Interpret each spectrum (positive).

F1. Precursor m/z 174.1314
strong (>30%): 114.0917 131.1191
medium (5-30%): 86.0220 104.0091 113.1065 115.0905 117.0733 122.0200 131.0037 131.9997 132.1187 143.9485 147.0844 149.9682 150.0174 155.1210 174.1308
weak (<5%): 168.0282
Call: Not annotated. Elutes at 41 s.

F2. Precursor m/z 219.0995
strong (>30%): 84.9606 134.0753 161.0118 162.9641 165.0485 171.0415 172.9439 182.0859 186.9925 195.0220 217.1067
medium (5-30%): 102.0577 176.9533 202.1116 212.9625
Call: Best ion formula, uncertain: C11H16NaO3+. This ion alone may not settle the call. Elutes at 62 s.

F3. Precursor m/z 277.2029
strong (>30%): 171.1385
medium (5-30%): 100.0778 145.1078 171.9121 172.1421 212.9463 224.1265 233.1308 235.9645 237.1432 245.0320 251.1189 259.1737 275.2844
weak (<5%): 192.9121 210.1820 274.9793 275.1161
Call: Fragments with one fitting formula: 171.1385 C10H19O2+, 145.1078 C5H13N4O+. Elutes at 287 s.

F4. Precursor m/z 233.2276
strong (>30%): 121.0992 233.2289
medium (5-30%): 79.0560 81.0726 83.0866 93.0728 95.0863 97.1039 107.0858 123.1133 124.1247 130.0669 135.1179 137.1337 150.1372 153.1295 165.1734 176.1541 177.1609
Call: Fragments with one fitting formula: 107.0858 C8H11+, 95.0863 C7H11+. Elutes at 348 s.

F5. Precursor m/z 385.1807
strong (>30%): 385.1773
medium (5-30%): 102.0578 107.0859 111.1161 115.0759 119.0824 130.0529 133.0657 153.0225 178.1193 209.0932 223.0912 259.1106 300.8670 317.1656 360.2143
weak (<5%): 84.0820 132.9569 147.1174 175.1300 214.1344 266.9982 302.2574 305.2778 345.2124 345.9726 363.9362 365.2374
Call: Fragments with one fitting formula: 147.1174 C11H15+, 115.0759 C6H11O2+, 111.1161 C8H15+, 107.0859 C8H11+. Elutes at 362 s.

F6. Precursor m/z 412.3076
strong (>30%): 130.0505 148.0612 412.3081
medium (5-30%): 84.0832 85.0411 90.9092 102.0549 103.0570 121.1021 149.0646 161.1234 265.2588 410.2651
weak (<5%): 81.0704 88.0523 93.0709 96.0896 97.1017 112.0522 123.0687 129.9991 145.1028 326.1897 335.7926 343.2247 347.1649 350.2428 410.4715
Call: Fragments with one fitting formula: 130.0505 C5H8NO3+, 102.0549 C4H8NO2+. Elutes at 396 s.

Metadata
Organism or sample type: Homo sapiens
MS platform: maXis
Study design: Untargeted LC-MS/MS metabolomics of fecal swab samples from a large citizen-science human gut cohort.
Clinical group: unhealthy (not otherwise specified)
Material: feces
Extract: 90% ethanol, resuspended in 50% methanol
Study: AmericanGut3K dataset
